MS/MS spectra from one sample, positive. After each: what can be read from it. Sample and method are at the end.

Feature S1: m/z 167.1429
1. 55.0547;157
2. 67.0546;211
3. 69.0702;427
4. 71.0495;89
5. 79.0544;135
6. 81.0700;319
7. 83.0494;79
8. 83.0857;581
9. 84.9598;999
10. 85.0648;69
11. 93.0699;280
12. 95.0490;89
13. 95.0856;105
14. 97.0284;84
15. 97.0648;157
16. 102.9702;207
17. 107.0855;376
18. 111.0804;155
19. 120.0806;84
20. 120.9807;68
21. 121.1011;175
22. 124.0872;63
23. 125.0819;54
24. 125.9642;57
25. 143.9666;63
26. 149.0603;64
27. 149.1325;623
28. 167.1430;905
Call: Ion formula C11H19O+; adduct and structure open. Confidence 1.00. tR 5.7 min.
Annotated peaks: 55.0547 = C4H7+; 67.0546 = C5H7+; 69.0702 = C5H9+; 71.0495 = C4H7O+; 79.0544 = C6H7+; 81.0700 = C6H9+; 83.0494 = C5H7O+; 83.0857 = C6H11+; 85.0648 = C5H9O+; 93.0699 = C7H9+; 95.0490 = C6H7O+; 95.0856 = C7H11+; 97.0648 = C6H9O+; 107.0855 = C8H11+; 111.0804 = C7H11O+; 121.1011 = C9H13+; 149.1325 = C11H17+; 167.1430 = C11H19O+ precursor

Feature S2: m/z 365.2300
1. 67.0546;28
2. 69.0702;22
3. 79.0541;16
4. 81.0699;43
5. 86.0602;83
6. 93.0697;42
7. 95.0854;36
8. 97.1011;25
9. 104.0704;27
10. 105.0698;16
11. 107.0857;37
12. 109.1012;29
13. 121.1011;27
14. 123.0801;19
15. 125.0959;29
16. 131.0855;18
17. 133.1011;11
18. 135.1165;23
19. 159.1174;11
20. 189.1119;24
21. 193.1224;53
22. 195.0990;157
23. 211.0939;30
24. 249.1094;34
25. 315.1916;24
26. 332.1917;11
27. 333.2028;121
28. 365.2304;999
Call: Likely formula C19H34O5 ([M+Na]+, ion C19H34NaO5+). This ion alone may not settle the call. Confidence 0.82. tR 5.7 min.
Annotated peaks: 67.0546 = C5H7+; 69.0702 = C5H9+; 79.0541 = C6H7+; 81.0699 = C6H9+; 93.0697 = C7H9+; 95.0854 = C7H11+; 97.1011 = C7H13+; 105.0698 = C8H9+; 107.0857 = C8H11+; 109.1012 = C8H13+; 121.1011 = C9H13+; 123.0801 = C8H11O+; 125.0959 = C8H13O+; 131.0855 = C10H11+; 133.1011 = C10H13+; 135.1165 = C10H15+; 159.1174 = C12H15+; 189.1119 = C9H17O4+; 193.1224 = C12H17O2+; 195.0990 = C9H16NaO3+; 211.0939 = C9H16NaO4+; 249.1094 = C12H18NaO4+; 333.2028 = C18H30NaO4+; 365.2304 = C19H34NaO5+ precursor

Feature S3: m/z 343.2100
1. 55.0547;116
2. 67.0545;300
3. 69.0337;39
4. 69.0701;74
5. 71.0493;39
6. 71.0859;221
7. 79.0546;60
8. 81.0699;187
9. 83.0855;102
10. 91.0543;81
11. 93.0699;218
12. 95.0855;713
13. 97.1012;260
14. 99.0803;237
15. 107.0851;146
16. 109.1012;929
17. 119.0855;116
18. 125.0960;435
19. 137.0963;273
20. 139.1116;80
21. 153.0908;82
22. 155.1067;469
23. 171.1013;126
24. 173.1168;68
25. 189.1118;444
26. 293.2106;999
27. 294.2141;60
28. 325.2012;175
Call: Likely formula C18H30O6 ([M+H]+, ion C18H31O6+). Confidence 0.85. tR 5.8 min.
Annotated peaks: 55.0547 = C4H7+; 67.0545 = C5H7+; 69.0701 = C5H9+; 71.0859 = C5H11+; 79.0546 = C6H7+; 81.0699 = C6H9+; 83.0855 = C6H11+; 91.0543 = C7H7+; 93.0699 = C7H9+; 95.0855 = C7H11+; 97.1012 = C7H13+; 99.0803 = C6H11O+; 107.0851 = C8H11+; 109.1012 = C8H13+; 119.0855 = C9H11+; 125.0960 = C8H13O+; 137.0963 = C9H13O+; 139.1116 = C9H15O+; 153.0908 = C9H13O2+; 155.1067 = C9H15O2+; 171.1013 = C9H15O3+; 173.1168 = C9H17O3+; 189.1118 = C9H17O4+; 325.2012 = C18H29O5+

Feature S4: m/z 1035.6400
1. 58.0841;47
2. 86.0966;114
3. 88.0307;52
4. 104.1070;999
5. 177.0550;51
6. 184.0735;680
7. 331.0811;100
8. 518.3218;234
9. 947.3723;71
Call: Likely the lipid LPC 18:3 (C26H48NO7P, [2M+H]+). This ion alone may not settle the call. Confidence 0.80. tR 5.8 min.
Annotated peaks: 86.0966 = C5H12N+; 104.1070 = C5H14NO+; 184.0735 = C5H15NO4P+

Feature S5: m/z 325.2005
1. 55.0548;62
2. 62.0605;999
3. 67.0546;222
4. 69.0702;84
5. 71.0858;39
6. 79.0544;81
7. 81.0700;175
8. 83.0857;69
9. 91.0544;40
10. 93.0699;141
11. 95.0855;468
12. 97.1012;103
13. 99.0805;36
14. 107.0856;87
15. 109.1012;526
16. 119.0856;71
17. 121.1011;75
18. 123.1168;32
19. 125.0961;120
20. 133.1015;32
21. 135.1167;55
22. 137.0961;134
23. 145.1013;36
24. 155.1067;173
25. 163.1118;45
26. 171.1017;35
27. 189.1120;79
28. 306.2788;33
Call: Best ion formula, uncertain: C18H29O5+. Confidence 0.85. tR 5.8 min.
Annotated peaks: 55.0548 = C4H7+; 67.0546 = C5H7+; 69.0702 = C5H9+; 79.0544 = C6H7+; 81.0700 = C6H9+; 83.0857 = C6H11+; 91.0544 = C7H7+; 93.0699 = C7H9+; 95.0855 = C7H11+; 97.1012 = C7H13+; 107.0856 = C8H11+; 109.1012 = C8H13+; 119.0856 = C9H11+; 121.1011 = C9H13+; 125.0961 = C8H13O+; 135.1167 = C10H15+; 137.0961 = C9H13O+; 155.1067 = C9H15O2+; 163.1118 = C11H15O+; 189.1120 = C9H17O4+

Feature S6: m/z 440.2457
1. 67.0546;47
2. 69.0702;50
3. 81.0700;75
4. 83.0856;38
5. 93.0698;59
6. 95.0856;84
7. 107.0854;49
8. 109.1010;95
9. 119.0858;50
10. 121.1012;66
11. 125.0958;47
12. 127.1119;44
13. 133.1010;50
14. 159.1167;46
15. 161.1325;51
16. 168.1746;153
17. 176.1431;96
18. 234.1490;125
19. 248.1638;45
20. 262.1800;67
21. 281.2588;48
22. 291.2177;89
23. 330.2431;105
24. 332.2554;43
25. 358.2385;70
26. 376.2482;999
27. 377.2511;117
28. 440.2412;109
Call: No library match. Ranked ion formulas (unconfirmed): C23H38NO5S+, score 0.88. Under C23H38NO5S+: main product ions: 376.2482 C22H34NO4+, 358.2385 C22H32NO3+, 330.2431 C21H32NO2+, 291.2177 C15H31O5+, 262.1800 C16H24NO2+, 248.1638 C15H22NO2+, 234.1490 C14H20NO2+, 176.1431 C12H18N+, 168.1746 C11H22N+, 161.1325 C12H17+, 159.1167 C12H15+, 133.1010 C10H13+, 127.1119 C8H15O+, 125.0958 C8H13O+, 121.1012 C9H13+, 119.0858 C9H11+, 109.1010 C8H13+, 107.0854 C8H11+, 95.0856 C7H11+, 93.0698 C7H9+, 81.0700 C6H9+, 69.0702 C5H9+, 67.0546 C5H7+. tR 5.8 min.

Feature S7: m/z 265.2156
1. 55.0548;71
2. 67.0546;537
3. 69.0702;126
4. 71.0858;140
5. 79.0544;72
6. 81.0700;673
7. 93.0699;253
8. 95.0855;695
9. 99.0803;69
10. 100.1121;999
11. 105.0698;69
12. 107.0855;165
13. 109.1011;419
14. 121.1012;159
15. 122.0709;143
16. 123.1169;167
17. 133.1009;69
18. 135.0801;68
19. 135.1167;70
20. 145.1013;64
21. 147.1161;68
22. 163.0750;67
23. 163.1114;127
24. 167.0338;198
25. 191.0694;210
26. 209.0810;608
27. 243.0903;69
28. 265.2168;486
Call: Ion formula C17H29O2+; adduct and structure open. Confidence 0.98. tR 5.8 min.
Annotated peaks: 55.0548 = C4H7+; 67.0546 = C5H7+; 69.0702 = C5H9+; 71.0858 = C5H11+; 79.0544 = C6H7+; 81.0700 = C6H9+; 93.0699 = C7H9+; 95.0855 = C7H11+; 99.0803 = C6H11O+; 105.0698 = C8H9+; 107.0855 = C8H11+; 109.1011 = C8H13+; 121.1012 = C9H13+; 123.1169 = C9H15+; 133.1009 = C10H13+; 135.0801 = C9H11O+; 135.1167 = C10H15+; 145.1013 = C11H13+; 147.1161 = C11H15+; 163.1114 = C11H15O+; 265.2168 = C17H29O2+ precursor

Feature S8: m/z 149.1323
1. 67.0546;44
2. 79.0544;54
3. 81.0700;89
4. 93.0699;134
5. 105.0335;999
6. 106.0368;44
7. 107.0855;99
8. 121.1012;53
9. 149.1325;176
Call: Ion formula C11H17+; adduct and structure open. tR 5.8 min.

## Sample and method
Source given for the study: C57BL/6N
Acquired on: Q Exactive
Material: control food
Extract: methanol-water (1:1)
Latitude and longitude as deposited: 42.06 N, 87.67 W
Method: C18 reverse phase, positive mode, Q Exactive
Time: post stress
Study: ONR Primary - Stool
Tags: sleep, GNPS, ONR, Stool, Metabolomics
